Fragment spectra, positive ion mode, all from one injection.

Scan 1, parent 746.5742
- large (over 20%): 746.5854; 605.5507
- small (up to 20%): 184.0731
Ion formula C41H81NO8P+; adduct and structure open. Likely class: Glycerophospholipids. This scan alone may not settle the call. (p = 0.93). RT 445 s.
Peak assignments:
605.5507: C39H73O4+
184.0731: C5H15NO4P+

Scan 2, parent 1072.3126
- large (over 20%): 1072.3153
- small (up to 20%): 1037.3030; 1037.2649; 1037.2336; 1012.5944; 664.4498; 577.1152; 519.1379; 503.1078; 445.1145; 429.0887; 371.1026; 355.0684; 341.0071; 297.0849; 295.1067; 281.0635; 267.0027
Likely siloxane background ion. (p = 0.95). RT 461 s.

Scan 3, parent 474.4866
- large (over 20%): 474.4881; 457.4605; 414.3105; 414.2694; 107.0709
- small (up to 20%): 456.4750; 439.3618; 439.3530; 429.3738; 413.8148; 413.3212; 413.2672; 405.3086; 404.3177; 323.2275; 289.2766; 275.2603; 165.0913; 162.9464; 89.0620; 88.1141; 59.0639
Tentative composition C29H64NO3+. RT 468 s.

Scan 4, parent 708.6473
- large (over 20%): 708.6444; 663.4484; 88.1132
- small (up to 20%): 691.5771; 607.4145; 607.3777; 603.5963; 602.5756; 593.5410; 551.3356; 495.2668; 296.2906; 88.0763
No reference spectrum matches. Formula candidates: C44H86NO5+ (score 0.21, explains 47%). Fragments with one fitting formula: 88.1132 C5H14N+, 88.0763 C4H10NO+. RT 483 s.

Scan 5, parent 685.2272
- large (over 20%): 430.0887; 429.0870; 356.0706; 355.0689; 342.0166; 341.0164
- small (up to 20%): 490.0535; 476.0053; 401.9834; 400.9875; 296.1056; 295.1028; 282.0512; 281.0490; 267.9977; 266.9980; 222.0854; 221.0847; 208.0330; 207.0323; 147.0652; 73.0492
Likely siloxane background ion. (p = 0.95). RT 485 s.

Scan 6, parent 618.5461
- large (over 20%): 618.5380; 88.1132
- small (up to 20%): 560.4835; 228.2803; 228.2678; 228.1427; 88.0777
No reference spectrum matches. Formula candidates: C39H72NO4+ (score 0.33, explains 54%). Fragments with one fitting formula: 88.1132 C5H14N+. RT 491 s.

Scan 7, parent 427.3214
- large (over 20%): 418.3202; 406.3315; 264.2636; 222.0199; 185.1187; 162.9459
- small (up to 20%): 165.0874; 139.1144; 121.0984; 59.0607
Tentative composition C28H43O3+. The call may need more than this one scan. RT 492 s.

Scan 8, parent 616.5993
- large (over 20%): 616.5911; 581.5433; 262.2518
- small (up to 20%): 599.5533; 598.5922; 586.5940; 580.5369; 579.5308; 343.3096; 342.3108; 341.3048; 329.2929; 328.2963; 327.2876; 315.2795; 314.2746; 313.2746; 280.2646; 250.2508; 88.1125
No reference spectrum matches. Formula: undetermined. Losses from the precursor: H2O to 598.5922. Fragments with one fitting formula: 88.1125 C5H14N+. RT 500 s.

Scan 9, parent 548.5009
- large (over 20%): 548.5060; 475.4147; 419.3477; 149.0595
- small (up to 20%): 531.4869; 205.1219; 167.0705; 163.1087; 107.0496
Likely Irganox 1076, CCCCCCCCCCCCCCCCCCOC(=O)CCc1cc(C(C)(C)C)c(O)c(C(C)(C)C)c1 or a close isomer (C35H62O3, [M+NH4]+). Likely class: Fatty Acyls. (p = 0.87). RT 508 s.
Candidates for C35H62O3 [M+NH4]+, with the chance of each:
Irganox 1076, CCCCCCCCCCCCCCCCCCOC(=O)CCc1cc(C(C)(C)C)c(O)c(C(C)(C)C)c1 0.43
octadecyl 3-(2,3-ditert-butyl-4-hydroxyphenyl)propanoate, CCCCCCCCCCCCCCCCCCOC(=O)CCc1ccc(O)c(C(C)(C)C)c1C(C)(C)C 0.03
not listed 0.54
Peak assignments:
548.5060: C35H66NO3+ precursor
475.4147: C31H55O3+
205.1219: C13H17O2+
167.0705: C9H11O3+
149.0595: C9H9O2+
107.0496: C7H7O+

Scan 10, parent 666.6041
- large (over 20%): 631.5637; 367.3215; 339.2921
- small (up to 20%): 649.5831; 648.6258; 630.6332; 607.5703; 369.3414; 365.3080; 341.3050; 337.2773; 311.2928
Tentative composition C41H80NO5+. This scan alone may not settle the call. RT 510 s.

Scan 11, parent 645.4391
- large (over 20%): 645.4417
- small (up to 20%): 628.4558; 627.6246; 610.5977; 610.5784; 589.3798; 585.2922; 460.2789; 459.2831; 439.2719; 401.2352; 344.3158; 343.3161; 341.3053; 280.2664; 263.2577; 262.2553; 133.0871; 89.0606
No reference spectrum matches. Formula: undetermined. Losses from the precursor: C4H8 to 589.3798. Fragments with one fitting formula: 133.0871 C6H13O3+, 89.0606 C4H9O2+. RT 526 s.

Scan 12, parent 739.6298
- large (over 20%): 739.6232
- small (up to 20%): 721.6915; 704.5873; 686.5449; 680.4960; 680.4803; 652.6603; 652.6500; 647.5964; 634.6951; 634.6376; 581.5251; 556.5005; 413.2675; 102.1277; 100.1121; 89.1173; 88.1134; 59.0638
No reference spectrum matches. Formula: undetermined. Fragments with one fitting formula: 102.1277 C6H16N+, 100.1121 C6H14N+. RT 526 s.

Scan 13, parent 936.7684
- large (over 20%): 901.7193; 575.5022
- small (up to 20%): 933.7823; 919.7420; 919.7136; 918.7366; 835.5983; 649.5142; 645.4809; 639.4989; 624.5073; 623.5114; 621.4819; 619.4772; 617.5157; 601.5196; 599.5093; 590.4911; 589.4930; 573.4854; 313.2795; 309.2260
Tentative composition C59H102NO7+. RT 535 s.

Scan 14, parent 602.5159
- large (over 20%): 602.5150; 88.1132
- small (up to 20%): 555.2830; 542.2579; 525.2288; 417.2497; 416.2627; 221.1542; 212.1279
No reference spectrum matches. Formula candidates: C38H68NO4+ (score 0.48, explains 52%). Fragments with one fitting formula: 88.1132 C5H14N+. RT 538 s.

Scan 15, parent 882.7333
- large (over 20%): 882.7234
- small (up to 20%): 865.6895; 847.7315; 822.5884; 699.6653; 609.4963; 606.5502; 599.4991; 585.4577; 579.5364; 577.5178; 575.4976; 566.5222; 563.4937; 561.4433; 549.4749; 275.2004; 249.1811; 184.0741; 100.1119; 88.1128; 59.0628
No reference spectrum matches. Formula: undetermined. Fragments with one fitting formula: 100.1119 C6H14N+, 88.1128 C5H14N+. RT 570 s.

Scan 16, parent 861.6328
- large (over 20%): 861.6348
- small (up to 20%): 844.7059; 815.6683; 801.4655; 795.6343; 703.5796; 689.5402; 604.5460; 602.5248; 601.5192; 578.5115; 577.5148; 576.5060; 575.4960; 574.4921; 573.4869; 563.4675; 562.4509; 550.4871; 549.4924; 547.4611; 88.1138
Tentative composition C53H90KO6+. Another ion of the same compound would help confirm this. RT 575 s.

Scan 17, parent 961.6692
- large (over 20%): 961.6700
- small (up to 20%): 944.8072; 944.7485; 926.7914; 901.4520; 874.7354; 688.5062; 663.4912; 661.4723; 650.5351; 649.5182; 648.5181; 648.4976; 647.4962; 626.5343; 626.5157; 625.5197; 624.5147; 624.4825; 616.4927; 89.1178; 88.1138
Tentative composition C61H94KO6+. Another ion of the same compound would help confirm this. RT 576 s.

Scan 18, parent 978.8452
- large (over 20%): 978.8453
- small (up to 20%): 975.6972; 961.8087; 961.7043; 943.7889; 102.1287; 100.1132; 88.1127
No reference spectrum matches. Formula: undetermined. Fragments with one fitting formula: 102.1287 C6H16N+, 100.1132 C6H14N+, 88.1127 C5H14N+. RT 593 s.

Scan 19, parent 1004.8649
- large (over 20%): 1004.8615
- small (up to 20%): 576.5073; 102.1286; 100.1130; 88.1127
Tentative composition C63H115NNaO6+. Another ion of the same compound would help confirm this. (p = 0.60). RT 607 s.
Peak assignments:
1004.8615: C63H115NNaO6+ precursor
102.1286: C6H16N+
100.1130: C6H14N+
88.1127: C5H14N+

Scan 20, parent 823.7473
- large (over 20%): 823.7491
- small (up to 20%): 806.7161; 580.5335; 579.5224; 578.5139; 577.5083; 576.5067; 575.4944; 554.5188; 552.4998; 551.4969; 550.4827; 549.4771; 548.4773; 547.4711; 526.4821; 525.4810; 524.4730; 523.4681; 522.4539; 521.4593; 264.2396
Tentative composition C50H99N2O6+. (p = 0.58). RT 607 s.
Peak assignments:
823.7491: C50H99N2O6+ precursor
580.5335: C36H70NO4+
578.5139: C36H68NO4+
577.5083: C36H67NO4+•
552.4998: C34H66NO4+
550.4827: C34H64NO4+
549.4771: C34H63NO4+•
547.4711: C30H63N2O6+
526.4821: C32H64NO4+
522.4539: C32H60NO4+
521.4593: C33H61O4+

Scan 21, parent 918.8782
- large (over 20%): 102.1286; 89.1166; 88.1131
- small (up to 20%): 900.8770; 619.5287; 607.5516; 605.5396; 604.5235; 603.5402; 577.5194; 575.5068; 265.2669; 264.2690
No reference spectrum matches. Formula: undetermined. Fragments with one fitting formula: 102.1286 C6H16N+, 88.1131 C5H14N+. RT 611 s.

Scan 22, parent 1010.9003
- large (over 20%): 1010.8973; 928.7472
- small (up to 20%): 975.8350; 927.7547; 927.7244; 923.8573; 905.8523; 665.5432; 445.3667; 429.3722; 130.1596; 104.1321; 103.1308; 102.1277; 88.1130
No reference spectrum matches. Formula: undetermined. Fragments with one fitting formula: 102.1277 C6H16N+, 88.1130 C5H14N+. RT 617 s.

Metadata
Organism or sample type: Rattus norvegicus
Study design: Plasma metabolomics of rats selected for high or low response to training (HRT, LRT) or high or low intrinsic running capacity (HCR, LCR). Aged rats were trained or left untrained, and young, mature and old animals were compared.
Sample: time: 106 week of age; material: plasma; method: RP LC-QTOF; treatment: untrained control; sex: Female; strain: low responder to training (LRT)
Data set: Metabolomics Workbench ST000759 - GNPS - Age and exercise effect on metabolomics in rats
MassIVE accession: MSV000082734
